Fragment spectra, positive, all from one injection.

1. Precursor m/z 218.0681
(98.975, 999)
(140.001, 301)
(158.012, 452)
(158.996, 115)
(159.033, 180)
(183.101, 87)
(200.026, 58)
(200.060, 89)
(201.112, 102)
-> Reads as calcium adduct ion (CaC7H16NO4+). Confidence 0.62. Elutes at 0.1 min.

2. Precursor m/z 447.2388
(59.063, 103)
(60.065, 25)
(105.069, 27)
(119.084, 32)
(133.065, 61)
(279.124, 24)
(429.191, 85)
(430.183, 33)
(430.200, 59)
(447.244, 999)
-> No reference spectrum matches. Formula: undetermined. Low-mass fragments fit 105.069 C8H9+. Elutes at 0.5 min.

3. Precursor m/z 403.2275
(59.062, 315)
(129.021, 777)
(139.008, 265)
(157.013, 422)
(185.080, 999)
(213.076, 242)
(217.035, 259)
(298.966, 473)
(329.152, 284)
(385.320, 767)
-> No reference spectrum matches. Formula: undetermined. Low-mass fragments fit 157.013 C6H5O5+. Elutes at 1.5 min.

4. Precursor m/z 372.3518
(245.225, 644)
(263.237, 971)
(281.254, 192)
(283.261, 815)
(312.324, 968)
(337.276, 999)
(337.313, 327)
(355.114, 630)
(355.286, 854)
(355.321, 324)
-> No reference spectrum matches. Formula: undetermined. Elutes at 2.3 min.

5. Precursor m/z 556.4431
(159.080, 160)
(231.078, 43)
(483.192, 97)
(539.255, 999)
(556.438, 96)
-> Tentative composition C28H62NO9+. Some main peaks are unassigned, so the spectrum may be mixed. Elutes at 3.0 min.

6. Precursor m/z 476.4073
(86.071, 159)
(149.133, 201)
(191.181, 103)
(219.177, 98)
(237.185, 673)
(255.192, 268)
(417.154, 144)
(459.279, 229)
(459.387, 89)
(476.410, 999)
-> Tentative composition C30H54NO3+. Elutes at 5.1 min.

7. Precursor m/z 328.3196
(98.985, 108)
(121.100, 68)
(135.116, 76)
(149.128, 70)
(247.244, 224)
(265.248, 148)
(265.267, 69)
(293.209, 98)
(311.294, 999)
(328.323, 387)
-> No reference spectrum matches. Tentative formulas, best first: C20H42NO2+ (score 0.62, explains 26%). The first would be C20H41NO2 as [M+H]+. If C20H42NO2+: assigned ions: 311.294 C20H39O2+, 135.116 C10H15+. Elutes at 5.3 min.

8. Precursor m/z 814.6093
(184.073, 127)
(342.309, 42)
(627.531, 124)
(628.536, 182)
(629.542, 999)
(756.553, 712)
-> Tentative composition C47H86NNaO6P+. This ion alone may not settle the call. Confidence 0.60. Elutes at 6.0 min.
Assigned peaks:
m/z 628.536 C35H76NNaO4P+

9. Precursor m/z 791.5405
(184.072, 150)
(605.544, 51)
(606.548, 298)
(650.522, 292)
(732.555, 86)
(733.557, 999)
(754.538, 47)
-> Tentative composition C45H77NO8P+. The selected precursor is its M+1 isotope peak. Elutes at 6.3 min.

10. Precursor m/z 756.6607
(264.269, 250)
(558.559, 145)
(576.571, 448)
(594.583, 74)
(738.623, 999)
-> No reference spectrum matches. Tentative formulas, best first: C45H91NO5P+ (score 0.30, explains 97%). Elutes at 7.3 min.

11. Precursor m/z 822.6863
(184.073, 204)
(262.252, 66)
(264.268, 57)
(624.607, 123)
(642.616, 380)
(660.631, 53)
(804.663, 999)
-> Composition C49H92NO8+; not identified further. Elutes at 7.8 min.

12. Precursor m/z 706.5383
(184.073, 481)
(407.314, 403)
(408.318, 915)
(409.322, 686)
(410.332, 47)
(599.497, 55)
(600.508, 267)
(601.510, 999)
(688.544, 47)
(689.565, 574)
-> Tentative composition C38H77NO8P+. Elutes at 8.2 min.

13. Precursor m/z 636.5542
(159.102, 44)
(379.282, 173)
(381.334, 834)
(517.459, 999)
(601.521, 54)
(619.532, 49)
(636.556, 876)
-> Tentative composition C39H74NO5+. Confidence 0.64. Elutes at 8.3 min.
Assigned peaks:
m/z 636.556 C39H74NO5+ (precursor)
m/z 517.459 C34H61O3+
m/z 381.334 C24H45O3+
m/z 379.282 C23H39O4+
m/z 159.102 C8H15O3+

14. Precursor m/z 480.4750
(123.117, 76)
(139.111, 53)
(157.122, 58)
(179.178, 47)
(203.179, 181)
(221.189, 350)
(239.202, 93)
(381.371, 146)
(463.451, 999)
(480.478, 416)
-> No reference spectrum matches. Tentative formulas, best first: C31H62NO2+ (score 0.89, explains 85%). If C31H62NO2+: fragment formulas: 463.451 C31H59O2+, 381.371 C25H49O2+, 221.189 C15H25O+, 203.179 C15H23+, 179.178 C13H23+, 157.122 C9H17O2+, 139.111 C9H15O+, 123.117 C9H15+. Elutes at 8.6 min.

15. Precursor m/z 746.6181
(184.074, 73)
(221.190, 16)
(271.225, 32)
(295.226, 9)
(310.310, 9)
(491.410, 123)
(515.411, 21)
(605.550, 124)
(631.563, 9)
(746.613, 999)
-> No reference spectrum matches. Tentative formulas, best first: C46H85NO4P+ (score 0.12, explains 96%). Elutes at 8.8 min.

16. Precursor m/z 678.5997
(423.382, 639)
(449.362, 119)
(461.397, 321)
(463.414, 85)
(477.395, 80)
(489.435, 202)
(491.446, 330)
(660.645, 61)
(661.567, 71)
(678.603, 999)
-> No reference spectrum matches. Tentative formulas, best first: C42H80NO5+ (score 0.85, explains 62%). If C42H80NO5+: fragments: 491.446 C32H59O3+, 477.395 C30H53O4+, 463.414 C30H55O3+, 461.397 C30H53O3+, 449.362 C28H49O4+, 423.382 C27H51O3+. Elutes at 9.0 min.

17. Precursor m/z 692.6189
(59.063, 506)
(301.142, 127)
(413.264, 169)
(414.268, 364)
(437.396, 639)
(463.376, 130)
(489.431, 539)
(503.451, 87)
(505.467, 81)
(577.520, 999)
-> Tentative composition C43H82NO5+. Confidence 0.56. Elutes at 9.0 min.
Assigned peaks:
m/z 489.431 C32H57O3+
m/z 463.376 C29H51O4+
m/z 437.396 C28H53O3+

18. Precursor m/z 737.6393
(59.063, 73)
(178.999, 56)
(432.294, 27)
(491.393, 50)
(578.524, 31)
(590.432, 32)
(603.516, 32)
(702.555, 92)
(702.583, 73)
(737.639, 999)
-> Composition C44H85N2O6+; not identified further. This ion alone may not settle the call. Elutes at 9.1 min.

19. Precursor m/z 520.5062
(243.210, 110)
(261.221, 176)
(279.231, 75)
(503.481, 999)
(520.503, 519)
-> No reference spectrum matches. Tentative formulas, best first: C34H66NO2+ (score 0.85, explains 68%). If C34H66NO2+: fragments: 503.481 C34H63O2+, 279.231 C18H31O2+, 261.221 C18H29O+, 243.210 C18H27+. Neutral losses: NH3 to 503.481. Elutes at 9.1 min.

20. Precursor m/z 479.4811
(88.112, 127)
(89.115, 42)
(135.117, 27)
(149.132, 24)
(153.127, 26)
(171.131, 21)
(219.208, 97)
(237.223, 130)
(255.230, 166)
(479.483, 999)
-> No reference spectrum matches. Formula: undetermined. Low-mass fragments fit 149.132 C11H17+, 135.117 C10H15+, 88.112 C5H14N+. Elutes at 9.3 min.

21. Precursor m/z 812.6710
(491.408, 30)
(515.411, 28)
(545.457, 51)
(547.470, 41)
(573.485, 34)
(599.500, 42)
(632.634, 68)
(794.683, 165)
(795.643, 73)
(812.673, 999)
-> Tentative composition C51H90NO6+. Confidence 0.86. Elutes at 9.4 min.
Assigned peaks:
m/z 812.673 C51H90NO6+ (precursor)
m/z 632.634 C42H82NO2+
m/z 599.500 C39H67O4+
m/z 573.485 C37H65O4+
m/z 547.470 C35H63O4+
m/z 545.457 C35H61O4+
m/z 491.408 C31H55O4+

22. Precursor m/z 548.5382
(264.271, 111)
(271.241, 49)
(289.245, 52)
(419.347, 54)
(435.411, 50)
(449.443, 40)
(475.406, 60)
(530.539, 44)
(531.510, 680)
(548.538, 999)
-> Tentative composition C36H70NO2+. Confidence 0.52. Elutes at 9.4 min.
Assigned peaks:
m/z 548.538 C36H70NO2+ (precursor)
m/z 531.510 C36H67O2+ (NH3 lost)
m/z 271.241 C20H31+

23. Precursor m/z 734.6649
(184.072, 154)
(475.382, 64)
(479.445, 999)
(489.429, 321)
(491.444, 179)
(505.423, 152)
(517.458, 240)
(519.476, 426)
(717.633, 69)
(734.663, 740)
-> Tentative composition C46H88NO5+. Elutes at 9.6 min.
Assigned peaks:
m/z 734.663 C46H88NO5+ (precursor)
m/z 519.476 C34H63O3+
m/z 517.458 C34H61O3+
m/z 505.423 C32H57O4+
m/z 491.444 C32H59O3+
m/z 489.429 C32H57O3+
m/z 479.445 C31H59O3+
m/z 184.072 C9H12O4+•

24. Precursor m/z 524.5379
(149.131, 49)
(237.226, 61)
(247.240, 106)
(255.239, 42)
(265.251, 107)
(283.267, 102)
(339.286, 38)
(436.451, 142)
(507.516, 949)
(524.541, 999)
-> Tentative composition C34H70NO2+. Elutes at 9.7 min.

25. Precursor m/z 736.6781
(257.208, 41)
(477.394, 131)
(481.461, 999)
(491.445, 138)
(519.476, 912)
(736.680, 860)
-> Tentative composition C46H90NO5+. Elutes at 9.9 min.
Assigned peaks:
m/z 736.680 C46H90NO5+ (precursor)
m/z 519.476 C34H63O3+
m/z 491.445 C32H59O3+
m/z 481.461 C31H61O3+

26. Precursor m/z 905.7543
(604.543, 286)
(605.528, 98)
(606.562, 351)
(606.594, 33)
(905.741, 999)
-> Tentative composition C57H102NaO6+. Confidence 0.56. Elutes at 12.5 min.
Assigned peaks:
m/z 604.543 C39H72O4+•

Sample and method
Species: Mus musculus
Study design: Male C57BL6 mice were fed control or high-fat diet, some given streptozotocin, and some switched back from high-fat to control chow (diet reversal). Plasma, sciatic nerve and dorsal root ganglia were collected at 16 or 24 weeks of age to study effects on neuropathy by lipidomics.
Sample: material: sciatic nerve; strain: C57BL/6; treatment: high-fat diet plus streptozotocin; time: 24 weeks of age
Data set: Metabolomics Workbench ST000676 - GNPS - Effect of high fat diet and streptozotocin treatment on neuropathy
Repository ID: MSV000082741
